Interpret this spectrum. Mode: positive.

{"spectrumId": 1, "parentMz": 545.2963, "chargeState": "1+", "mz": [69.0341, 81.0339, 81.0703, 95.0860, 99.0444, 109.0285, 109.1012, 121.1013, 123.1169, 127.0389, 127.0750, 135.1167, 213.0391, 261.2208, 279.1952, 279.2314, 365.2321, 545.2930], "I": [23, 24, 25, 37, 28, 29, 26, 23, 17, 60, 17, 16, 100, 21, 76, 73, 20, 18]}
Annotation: Best ion formula, uncertain: C27H45O11+. (p = 0.82). Retention 335 s.
Possible structures for C27H44O11 [M+H]+ (probability): C=CC(=C)CCC=C(C)CCC=C(C)COC1OC(CO)C(OC2OC(CO)C(O)C(O)C2O)C(O)C1O 0.07; CC1=CCC2C(C)(COC(=O)CC(C)(O)CC(=O)O)CCCC2(C)C1COC1OC(CO)C(O)C(O)C1O 0.03; none of these 0.90
Peak formulas, by exact mass: 69.0341: C4H5O+; 81.0339: C5H5O+; 81.0703: C6H9+; 95.0860: C7H11+; 99.0444: C5H7O2+; 109.0285: C6H5O2+; 109.1012: C8H13+; 121.1013: C9H13+; 123.1169: C9H15+; 127.0389: C6H7O3+; 127.0750: C7H11O2+; 135.1167: C10H15+; 213.0391: C9H9O6+; 261.2208: C18H29O+; 279.1952: C17H27O3+; 279.2314: C18H31O2+; 365.2321: C21H33O5+; 545.2930: precursor

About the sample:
Sample origin: Leucanthemum
MS platform: Orbitrap Fusion
Material: flower
Setting: botanical garden, adult live plants
Project: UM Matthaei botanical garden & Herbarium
